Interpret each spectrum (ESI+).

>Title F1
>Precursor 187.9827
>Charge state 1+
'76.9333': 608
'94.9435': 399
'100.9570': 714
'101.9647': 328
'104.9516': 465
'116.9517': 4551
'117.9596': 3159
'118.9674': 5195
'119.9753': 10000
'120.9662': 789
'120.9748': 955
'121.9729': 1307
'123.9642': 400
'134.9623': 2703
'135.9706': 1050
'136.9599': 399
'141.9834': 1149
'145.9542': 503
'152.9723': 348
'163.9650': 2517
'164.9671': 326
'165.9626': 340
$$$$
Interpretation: Reads as inorganic or metal-containing ion. RT = 1200 s

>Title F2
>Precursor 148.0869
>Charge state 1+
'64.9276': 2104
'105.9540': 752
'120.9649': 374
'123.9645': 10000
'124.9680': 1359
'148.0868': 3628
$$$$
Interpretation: The ion is C8H10N3+. Another ion of the same compound would help confirm this. Much of the strong signal is not assigned to this ion. RT = 1151 s

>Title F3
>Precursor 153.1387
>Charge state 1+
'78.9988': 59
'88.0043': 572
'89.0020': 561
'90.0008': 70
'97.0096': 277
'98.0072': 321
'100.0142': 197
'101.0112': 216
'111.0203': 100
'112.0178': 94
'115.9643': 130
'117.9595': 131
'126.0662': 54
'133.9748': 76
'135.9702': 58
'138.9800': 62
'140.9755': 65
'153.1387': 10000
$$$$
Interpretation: The ion is C9H17N2+. Another ion of the same compound would help confirm this. RT = 1163 s

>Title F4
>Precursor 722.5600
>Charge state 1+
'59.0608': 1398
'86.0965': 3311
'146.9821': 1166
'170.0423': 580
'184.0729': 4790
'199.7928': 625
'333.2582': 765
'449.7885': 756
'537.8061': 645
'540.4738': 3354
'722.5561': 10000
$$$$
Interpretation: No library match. No formula scored well. RT = 1221 s

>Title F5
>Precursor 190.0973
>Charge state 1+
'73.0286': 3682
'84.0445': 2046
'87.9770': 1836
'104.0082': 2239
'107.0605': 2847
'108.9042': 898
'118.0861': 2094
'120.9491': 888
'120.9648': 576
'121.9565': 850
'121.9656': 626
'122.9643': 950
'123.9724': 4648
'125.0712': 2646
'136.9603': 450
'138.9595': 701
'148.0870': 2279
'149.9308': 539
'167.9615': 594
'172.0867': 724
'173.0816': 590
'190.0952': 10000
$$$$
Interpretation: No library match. No formula scored well. Neutral losses: H2O to 172.0867, C2H2O to 148.0870. RT = 1222 s

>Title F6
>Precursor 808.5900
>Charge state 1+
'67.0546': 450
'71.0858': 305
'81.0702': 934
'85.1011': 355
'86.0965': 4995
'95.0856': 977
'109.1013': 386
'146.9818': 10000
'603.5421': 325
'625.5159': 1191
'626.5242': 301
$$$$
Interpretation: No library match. No formula scored well. RT = 1175 s

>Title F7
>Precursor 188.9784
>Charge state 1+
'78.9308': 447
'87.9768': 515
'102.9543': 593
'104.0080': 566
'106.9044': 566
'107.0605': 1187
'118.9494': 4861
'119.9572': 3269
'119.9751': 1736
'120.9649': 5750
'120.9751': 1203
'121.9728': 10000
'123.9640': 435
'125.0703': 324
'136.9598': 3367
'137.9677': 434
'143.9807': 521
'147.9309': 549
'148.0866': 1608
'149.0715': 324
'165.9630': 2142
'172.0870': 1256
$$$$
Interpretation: Reads as inorganic or metal-containing ion. RT = 1214 s

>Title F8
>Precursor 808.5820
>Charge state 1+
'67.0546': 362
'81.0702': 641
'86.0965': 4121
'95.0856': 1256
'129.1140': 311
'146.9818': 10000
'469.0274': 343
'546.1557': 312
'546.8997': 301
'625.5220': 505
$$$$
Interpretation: Ion C44H84NNaO8P+, likely [M+Na]+ of C44H84NO8P; structure open. Likely class: Glycerophospholipids. RT = 1197 s.
Peak assignments: 81.0702 C6H9+; 86.0965 C5H12N+; 95.0856 C7H11+; 146.9818 C2H5NaO4P+; 625.5220 C41H69O4+

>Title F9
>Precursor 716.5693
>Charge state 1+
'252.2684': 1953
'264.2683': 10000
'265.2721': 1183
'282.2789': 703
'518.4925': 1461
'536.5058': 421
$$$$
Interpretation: Likely the lipid HexCer 34:1;O3 (C40H77NO9, [M+H]+). RT = 1185 s.
Peak assignments: 252.2684 C17H34N+; 264.2683 C18H34N+; 282.2789 C18H36NO+; 518.4925 C34H64NO2+; 536.5058 C34H66NO3+

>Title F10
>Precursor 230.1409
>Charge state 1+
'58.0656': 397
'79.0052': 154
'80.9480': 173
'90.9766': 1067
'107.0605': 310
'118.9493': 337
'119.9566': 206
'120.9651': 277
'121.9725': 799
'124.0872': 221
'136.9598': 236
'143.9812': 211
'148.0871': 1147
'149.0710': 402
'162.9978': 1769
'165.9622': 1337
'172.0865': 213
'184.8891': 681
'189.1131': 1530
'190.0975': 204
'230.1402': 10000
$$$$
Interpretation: Best ion formula, uncertain: C12H16N5+. This spectrum alone may not be enough to confirm it. RT = 1184 s

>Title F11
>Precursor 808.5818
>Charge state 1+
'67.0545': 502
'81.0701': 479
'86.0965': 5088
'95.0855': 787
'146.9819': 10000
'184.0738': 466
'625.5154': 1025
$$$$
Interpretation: Ion C44H84NNaO8P+, likely [M+Na]+ of C44H84NO8P; structure open. Likely class: Glycerophospholipids. RT = 1153 s.
Peak assignments: 67.0545 C5H7+; 81.0701 C6H9+; 86.0965 C5H12N+; 95.0855 C7H11+; 146.9819 C2H5NaO4P+

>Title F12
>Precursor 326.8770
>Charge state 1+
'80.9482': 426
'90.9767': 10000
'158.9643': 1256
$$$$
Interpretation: Reads as inorganic or metal-containing ion. RT = 1205 s

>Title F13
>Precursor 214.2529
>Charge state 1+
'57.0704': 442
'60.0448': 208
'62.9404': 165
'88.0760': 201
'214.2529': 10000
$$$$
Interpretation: The ion is C14H32N+. RT = 1148 s

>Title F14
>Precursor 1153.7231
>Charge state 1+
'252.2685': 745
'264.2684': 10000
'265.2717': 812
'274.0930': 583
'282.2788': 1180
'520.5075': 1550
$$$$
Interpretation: [M+H]+ of C57H104N2O21; a weak lead is GM3 d18:1/16:0, CCCCCCCCCCCCCC=CC(O)C(COC1OC(CO)C(OC2OC(CO)C(O)C(OC3(C(=O)O)CC(O)C(NC(C)=O)C(C(O)C(O)CO)O3)C2O)C(O)C1O)NC(=O)CCCCCCCCCCCCCCC or something close to it. Likely class: Sphingolipids. RT = 1161 s.
Possible structures for C57H104N2O21 [M+H]+ (probability): 64% GM3 d18:1/16:0, CCCCCCCCCCCCCC=CC(O)C(COC1OC(CO)C(OC2OC(CO)C(O)C(OC3(C(=O)O)CC(O)C(NC(C)=O)C(C(O)C(O)CO)O3)C2O)C(O)C1O)NC(=O)CCCCCCCCCCCCCCC; 36% something else
Peak assignments: 252.2685 C17H34N+; 264.2684 C18H34N+; 274.0930 C11H16NO7+; 282.2788 C18H36NO+

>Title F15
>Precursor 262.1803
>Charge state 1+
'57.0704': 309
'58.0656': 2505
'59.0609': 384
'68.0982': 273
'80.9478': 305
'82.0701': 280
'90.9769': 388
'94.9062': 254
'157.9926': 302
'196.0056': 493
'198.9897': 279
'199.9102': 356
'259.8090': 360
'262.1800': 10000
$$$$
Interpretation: Best ion formula, uncertain: C16H24NO2+. RT = 1167 s

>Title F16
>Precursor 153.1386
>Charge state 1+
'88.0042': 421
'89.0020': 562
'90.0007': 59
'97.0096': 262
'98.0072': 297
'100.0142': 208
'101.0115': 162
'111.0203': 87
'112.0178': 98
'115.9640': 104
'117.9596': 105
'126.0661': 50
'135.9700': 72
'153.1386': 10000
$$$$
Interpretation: The ion is C9H17N2+. Another ion of the same compound would help confirm this. RT = 1216 s

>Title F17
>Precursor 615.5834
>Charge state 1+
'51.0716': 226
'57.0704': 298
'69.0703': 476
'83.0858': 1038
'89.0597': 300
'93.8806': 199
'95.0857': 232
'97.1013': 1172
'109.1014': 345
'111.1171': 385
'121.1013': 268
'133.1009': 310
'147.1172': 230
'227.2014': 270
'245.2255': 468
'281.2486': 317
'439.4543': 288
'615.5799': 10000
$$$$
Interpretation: [M+Na]+ of C38H76N2O2; a weak lead is CCCCCCCCCCCCCCCCCC(=O)NCCNC(=O)CCCCCCCCCCCCCCCCC or something close to it. Another ion of the same compound would help confirm this. RT = 1164 s.
Peak assignments: 57.0704 C4H9+; 69.0703 C5H9+; 83.0858 C6H11+; 95.0857 C7H11+; 97.1013 C7H13+; 109.1014 C8H13+; 111.1171 C8H15+; 121.1013 C9H13+; 133.1009 C10H13+; 147.1172 C11H15+; 227.2014 C14H27O2+; 281.2486 C18H33O2+; 615.5799 C38H76N2NaO2+ precursor

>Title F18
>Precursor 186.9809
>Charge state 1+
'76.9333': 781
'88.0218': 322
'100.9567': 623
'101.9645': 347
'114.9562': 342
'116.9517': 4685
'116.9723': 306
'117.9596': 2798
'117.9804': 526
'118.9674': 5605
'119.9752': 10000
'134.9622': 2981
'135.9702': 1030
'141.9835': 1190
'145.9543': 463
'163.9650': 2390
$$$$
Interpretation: Reads as inorganic or metal-containing ion. RT = 1211 s

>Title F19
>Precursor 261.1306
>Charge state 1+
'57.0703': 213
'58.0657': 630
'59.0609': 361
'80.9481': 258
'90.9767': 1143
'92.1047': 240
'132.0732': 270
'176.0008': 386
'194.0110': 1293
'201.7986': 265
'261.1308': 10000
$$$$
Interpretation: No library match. No formula scored well. RT = 1186 s

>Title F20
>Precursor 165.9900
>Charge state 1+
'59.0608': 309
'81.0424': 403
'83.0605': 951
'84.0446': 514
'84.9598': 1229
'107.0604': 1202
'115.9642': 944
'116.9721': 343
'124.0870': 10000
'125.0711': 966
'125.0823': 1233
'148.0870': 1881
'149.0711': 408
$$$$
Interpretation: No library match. No formula scored well. RT = 1187 s

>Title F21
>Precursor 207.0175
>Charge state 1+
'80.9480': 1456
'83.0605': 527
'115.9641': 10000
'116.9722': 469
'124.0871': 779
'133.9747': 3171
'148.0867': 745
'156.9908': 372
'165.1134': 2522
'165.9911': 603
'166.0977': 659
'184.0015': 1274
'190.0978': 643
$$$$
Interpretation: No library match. No formula scored well. RT = 1211 s

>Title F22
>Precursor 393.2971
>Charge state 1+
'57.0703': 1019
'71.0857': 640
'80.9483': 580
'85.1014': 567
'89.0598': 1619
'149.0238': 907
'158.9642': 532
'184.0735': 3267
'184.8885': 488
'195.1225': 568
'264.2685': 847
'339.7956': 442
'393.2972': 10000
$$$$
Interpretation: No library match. No formula scored well. RT = 1151 s

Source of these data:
Instrument: Q-Exactive plus
Dose: 0.25 relative concentration
Run type: standard
Method: MS1 resolution 17K, TOP8
Material: NIST standard mixture
Title: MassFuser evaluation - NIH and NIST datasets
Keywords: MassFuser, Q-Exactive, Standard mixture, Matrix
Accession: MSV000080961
